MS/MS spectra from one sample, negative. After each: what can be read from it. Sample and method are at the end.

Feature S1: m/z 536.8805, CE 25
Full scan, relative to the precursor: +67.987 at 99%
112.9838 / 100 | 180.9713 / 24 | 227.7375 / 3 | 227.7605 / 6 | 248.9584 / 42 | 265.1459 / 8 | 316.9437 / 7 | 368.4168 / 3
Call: Likely inorganic or metal-containing ion. tR 20.5 min.

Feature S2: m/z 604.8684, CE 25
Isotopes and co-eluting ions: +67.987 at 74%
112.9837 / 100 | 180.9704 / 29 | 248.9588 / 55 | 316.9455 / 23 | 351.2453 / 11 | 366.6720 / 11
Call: Likely inorganic or metal-containing ion. tR 20.5 min.

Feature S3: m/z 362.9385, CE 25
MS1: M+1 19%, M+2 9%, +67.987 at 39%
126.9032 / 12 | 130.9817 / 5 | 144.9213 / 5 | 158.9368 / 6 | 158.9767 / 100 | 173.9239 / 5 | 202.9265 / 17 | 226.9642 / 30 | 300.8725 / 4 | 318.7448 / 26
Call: Likely inorganic or metal-containing ion. tR 20.5 min.

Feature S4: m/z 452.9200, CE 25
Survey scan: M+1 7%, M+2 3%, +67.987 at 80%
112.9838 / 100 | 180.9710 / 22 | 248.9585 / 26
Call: Likely inorganic or metal-containing ion. tR 20.4 min.

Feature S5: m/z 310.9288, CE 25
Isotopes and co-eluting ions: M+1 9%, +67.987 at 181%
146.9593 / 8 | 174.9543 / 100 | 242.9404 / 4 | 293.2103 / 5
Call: Likely inorganic or metal-containing ion. tR 20.5 min.

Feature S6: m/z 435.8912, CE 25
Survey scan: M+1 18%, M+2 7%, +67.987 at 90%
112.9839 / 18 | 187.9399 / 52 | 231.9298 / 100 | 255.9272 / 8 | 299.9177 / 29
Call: Likely inorganic or metal-containing ion. tR 20.5 min.

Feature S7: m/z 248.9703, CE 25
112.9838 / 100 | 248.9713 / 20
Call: Likely inorganic or metal-containing ion. A better scan would help confirm this. The spectrum may be mixed. tR 20.5 min.

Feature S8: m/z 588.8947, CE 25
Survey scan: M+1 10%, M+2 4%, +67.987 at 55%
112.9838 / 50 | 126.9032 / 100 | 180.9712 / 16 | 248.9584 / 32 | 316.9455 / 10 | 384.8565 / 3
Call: Likely inorganic or metal-containing ion. tR 20.4 min.

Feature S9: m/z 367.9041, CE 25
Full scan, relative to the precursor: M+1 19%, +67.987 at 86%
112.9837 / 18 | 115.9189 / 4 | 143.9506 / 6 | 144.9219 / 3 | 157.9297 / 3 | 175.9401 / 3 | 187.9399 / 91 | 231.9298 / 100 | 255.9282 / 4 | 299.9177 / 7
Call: Likely inorganic or metal-containing ion. tR 20.5 min.

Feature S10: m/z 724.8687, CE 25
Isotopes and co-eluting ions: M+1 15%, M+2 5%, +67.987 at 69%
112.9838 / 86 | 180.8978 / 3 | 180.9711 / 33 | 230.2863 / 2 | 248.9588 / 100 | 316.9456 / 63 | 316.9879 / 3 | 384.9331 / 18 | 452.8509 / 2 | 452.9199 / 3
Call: Likely salt cluster ion: C11H7O18F6Na8-. tR 20.5 min.

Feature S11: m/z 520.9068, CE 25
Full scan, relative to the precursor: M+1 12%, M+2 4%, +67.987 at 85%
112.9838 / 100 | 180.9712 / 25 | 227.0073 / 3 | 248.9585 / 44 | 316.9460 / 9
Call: Likely inorganic or metal-containing ion. tR 20.4 min.

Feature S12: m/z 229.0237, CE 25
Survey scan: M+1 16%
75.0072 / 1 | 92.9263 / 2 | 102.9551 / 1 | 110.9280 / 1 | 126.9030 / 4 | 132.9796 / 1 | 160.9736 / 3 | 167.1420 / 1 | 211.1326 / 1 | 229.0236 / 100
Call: Likely inorganic or metal-containing ion. tR 20.5 min.

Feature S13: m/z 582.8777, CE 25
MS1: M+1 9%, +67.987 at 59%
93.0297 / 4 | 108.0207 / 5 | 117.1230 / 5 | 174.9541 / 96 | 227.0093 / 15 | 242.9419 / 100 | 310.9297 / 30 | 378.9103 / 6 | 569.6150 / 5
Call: Likely inorganic or metal-containing ion. tR 20.5 min.

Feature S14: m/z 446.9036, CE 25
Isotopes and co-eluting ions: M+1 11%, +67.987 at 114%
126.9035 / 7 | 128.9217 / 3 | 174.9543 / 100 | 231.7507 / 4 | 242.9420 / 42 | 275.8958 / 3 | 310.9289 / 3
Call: Likely inorganic or metal-containing ion. tR 20.5 min.

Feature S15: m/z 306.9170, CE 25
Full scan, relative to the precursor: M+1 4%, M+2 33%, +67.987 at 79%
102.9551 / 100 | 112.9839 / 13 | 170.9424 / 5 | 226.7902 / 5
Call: Likely inorganic or metal-containing ion. tR 20.5 min.

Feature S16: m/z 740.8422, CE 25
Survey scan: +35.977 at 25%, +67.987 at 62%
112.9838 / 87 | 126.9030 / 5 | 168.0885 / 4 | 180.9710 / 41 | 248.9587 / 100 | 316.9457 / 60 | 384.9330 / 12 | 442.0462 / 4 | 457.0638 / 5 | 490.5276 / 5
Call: Likely salt cluster ion: C11H11O22Na9K-. tR 20.5 min.

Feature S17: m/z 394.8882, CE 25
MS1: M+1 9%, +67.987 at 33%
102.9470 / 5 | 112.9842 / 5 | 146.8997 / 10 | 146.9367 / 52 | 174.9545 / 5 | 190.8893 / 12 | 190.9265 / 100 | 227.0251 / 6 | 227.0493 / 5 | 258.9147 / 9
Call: Likely inorganic or metal-containing ion. tR 20.5 min.

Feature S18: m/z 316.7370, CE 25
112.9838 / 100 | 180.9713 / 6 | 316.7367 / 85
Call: Likely inorganic or metal-containing ion. A better scan would help confirm this. The spectrum may be mixed. tR 20.5 min.

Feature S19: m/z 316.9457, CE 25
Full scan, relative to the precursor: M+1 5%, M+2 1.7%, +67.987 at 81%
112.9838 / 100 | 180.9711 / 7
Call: Likely salt cluster ion: C5HO6F6Na2-. tR 20.5 min.

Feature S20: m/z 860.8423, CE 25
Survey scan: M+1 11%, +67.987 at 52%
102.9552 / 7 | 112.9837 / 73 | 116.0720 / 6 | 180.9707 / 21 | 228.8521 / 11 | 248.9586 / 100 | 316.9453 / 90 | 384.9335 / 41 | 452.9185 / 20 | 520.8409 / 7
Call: Likely salt cluster ion: C13H9O22F6Na10-. tR 20.5 min.

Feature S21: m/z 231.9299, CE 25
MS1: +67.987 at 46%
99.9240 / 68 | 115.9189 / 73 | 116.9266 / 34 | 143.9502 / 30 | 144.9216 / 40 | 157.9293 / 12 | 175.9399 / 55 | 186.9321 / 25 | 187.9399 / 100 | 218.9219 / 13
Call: Likely inorganic or metal-containing ion. tR 20.5 min.

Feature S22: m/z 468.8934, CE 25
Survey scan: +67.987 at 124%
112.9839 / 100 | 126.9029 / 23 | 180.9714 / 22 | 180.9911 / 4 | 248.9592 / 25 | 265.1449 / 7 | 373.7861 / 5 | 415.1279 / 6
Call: Likely salt cluster ion: C7H3O10F6Na3K-. tR 20.5 min.

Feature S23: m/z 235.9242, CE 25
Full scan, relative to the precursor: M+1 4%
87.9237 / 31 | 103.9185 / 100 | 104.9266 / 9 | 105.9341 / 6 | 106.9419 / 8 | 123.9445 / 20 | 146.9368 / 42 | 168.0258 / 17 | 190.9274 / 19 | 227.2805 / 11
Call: Likely inorganic or metal-containing ion. tR 20.5 min.

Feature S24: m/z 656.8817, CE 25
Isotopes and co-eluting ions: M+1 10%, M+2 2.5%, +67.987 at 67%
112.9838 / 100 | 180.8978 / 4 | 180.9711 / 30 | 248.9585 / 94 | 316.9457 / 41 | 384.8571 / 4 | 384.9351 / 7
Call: Likely inorganic or metal-containing ion. tR 20.5 min.

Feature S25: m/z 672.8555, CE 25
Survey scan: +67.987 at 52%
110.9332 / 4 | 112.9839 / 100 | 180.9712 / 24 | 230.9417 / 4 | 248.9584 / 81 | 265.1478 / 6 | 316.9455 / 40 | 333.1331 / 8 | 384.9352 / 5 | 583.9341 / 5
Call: Likely inorganic or metal-containing ion. tR 20.5 min.

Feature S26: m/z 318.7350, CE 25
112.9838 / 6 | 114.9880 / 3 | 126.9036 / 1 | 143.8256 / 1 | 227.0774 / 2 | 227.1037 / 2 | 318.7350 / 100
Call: Likely inorganic or metal-containing ion. A better scan would help confirm this. tR 20.5 min.

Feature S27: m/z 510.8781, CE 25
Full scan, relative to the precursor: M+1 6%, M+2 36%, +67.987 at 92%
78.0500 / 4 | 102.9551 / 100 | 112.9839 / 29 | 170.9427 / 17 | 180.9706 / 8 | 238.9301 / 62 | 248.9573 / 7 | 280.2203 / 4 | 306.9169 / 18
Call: Likely inorganic or metal-containing ion. tR 20.5 min.

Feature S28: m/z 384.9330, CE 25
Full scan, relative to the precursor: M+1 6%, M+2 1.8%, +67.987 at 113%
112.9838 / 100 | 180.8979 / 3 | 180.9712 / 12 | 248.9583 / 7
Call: Likely salt cluster ion: C6O6F9Na2-. tR 20.5 min.

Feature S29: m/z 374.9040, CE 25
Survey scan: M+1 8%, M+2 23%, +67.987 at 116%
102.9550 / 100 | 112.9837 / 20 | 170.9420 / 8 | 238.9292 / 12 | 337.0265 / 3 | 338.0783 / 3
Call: Likely salt cluster ion: C5H5O10ClNa5-. tR 20.5 min.

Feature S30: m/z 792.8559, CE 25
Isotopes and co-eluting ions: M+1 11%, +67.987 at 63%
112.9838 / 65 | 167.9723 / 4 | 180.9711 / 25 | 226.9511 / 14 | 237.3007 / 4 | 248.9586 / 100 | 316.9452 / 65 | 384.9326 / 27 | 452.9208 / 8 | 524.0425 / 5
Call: Likely salt cluster ion: C12H8O20F6Na9-. tR 20.5 min.

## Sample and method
Organism: Mus musculus
MS platform: Thermo Q Exactive Plus Orbitrap
Study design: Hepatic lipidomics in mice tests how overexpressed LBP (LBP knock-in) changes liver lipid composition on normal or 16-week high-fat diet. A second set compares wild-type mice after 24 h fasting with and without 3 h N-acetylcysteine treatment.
Sample metadata: time: 16 weeks; method: negative mode, reversed phase C18; material: liver; treatment: normal diet; genotype: wild type
Study: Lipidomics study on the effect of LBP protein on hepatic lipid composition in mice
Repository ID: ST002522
